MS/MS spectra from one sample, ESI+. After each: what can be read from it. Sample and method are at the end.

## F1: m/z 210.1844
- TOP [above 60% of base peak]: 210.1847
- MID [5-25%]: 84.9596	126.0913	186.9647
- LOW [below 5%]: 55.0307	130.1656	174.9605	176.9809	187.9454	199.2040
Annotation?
The ion is C13H24NO+. This scan alone may not settle the call. Retention 4.5 min.

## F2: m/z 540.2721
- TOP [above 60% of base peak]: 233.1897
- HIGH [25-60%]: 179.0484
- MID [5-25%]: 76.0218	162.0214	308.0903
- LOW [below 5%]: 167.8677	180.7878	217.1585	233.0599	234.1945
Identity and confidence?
Ion C26H42N3O7S+, likely [M+H]+ of C26H41N3O7S; structure open. Likely class: Carboxylic acids and derivatives. Retention 4.5 min.
Peak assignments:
76.0218 = C2H6NS+
162.0214 = C5H8NO3S+
233.1897 = C16H25O+
308.0903 = C10H18N3O6S+

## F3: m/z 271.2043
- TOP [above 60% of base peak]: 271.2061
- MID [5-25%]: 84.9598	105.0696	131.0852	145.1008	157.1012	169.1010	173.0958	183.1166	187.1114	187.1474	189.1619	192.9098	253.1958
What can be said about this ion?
Tentative composition C19H27O+. May be an in-source fragment. Retention 4.5 min.
Peak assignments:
105.0696 = C8H9+ (C11H18O lost)
131.0852 = C10H11+ (C9H16O lost)
145.1008 = C11H13+ (C8H14O lost)
157.1012 = C12H13+ (C7H14O lost)
169.1010 = C13H13+ (C6H14O lost)
173.0958 = C12H13O+ (C7H14 lost)
183.1166 = C14H15+ (C5H12O lost)
187.1114 = C13H15O+ (C6H12 lost)
187.1474 = C14H19+ (C5H8O lost)
253.1958 = C19H25+ (H2O lost)
271.2061 = precursor

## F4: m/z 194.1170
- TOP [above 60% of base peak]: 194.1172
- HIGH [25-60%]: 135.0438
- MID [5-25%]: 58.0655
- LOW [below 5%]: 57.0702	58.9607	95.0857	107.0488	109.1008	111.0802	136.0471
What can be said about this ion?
Tentatively (4-carboxyphenyl)methyl-trimethylazanium, C[N+](C)(C)Cc1ccc(C(=O)O)cc1 (C11H16NO2, [M]+). Retention 4.8 min.
Peak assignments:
57.0702 = C4H9+ (C7H7NO2 lost)
58.0655 = C3H8N+ (C8H8O2 lost)
107.0488 = C7H7O+ (C4H9NO lost)
109.1008 = C8H13+ (C3H3NO2 lost)
135.0438 = C8H7O2+ (C3H9N lost)
194.1172 = precursor
Structure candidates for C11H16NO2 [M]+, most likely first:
(4-carboxyphenyl)methyl-trimethylazanium, C[N+](C)(C)Cc1ccc(C(=O)O)cc1 (0.56)
(3-carboxyphenyl)methyl-trimethylazanium, C[N+](C)(C)Cc1cccc(C(=O)O)c1 (0.06)
other (0.38)

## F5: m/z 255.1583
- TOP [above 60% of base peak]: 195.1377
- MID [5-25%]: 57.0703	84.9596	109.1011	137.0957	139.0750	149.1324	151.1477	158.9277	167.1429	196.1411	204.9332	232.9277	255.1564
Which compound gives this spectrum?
Ion C14H23O4+, likely [M+H]+ of C14H22O4; structure open. Retention 4.8 min.
Peak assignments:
57.0703 = C4H9+ (C10H14O4 lost)
109.1011 = C8H13+ (C6H10O4 lost)
137.0957 = C9H13O+ (C5H10O3 lost)
139.0750 = C8H11O2+ (C6H12O2 lost)
149.1324 = C11H17+ (C3H6O4 lost)
151.1477 = C11H19+ (C3H4O4 lost)
167.1429 = C11H19O+ (C3H4O3 lost)
195.1377 = C12H19O2+ (C2H4O2 lost)
255.1564 = precursor

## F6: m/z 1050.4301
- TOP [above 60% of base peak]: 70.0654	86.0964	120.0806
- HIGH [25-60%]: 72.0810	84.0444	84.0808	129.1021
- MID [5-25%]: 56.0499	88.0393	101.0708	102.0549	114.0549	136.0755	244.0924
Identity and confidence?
By mass alone: 136.0755 C8H10NO+, 129.1021 C6H13N2O+, 120.0806 C8H10N+, 114.0549 C5H8NO2+, 102.0549 C4H8NO2+, 101.0708 C4H9N2O+, 88.0393 C3H6NO2+, 86.0964 C5H12N+, 84.0808 C5H10N+, 84.0444 C4H6NO+, 72.0810 C4H10N+, 70.0654 C4H8N+, 56.0499 C3H6N+. Formula: undetermined. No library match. Retention 4.9 min.

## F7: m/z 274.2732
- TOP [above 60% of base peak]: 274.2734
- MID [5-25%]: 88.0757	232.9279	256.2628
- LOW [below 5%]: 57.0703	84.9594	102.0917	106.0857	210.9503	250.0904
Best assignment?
The ion is C16H36NO2+. Retention 4.9 min.
Peak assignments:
57.0703 = C4H9+
88.0757 = C4H10NO+ (C12H26O lost)
102.0917 = C5H12NO+ (C11H24O lost)
106.0857 = C4H12NO2+ (C12H24 lost)
256.2628 = C16H34NO+ (H2O lost)
274.2734 = precursor

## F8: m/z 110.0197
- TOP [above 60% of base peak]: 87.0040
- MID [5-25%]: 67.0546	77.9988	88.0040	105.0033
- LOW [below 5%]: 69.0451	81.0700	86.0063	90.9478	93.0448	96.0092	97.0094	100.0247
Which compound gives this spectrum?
Probably not a sample metabolite as such: magnesium adduct ion, MgC2H4N3O+. This scan alone may not settle the call. Retention 4.9 min.

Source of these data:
Species: Mus musculus
Instrument: Q Exactive
Study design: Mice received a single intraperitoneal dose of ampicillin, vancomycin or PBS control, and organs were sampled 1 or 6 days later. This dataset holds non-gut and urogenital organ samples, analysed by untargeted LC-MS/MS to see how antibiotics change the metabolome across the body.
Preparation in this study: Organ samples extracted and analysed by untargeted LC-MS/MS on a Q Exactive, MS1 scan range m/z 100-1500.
Sample: sex: female; material: lung
Data set: ABX 3D Mouse Plates 22-28
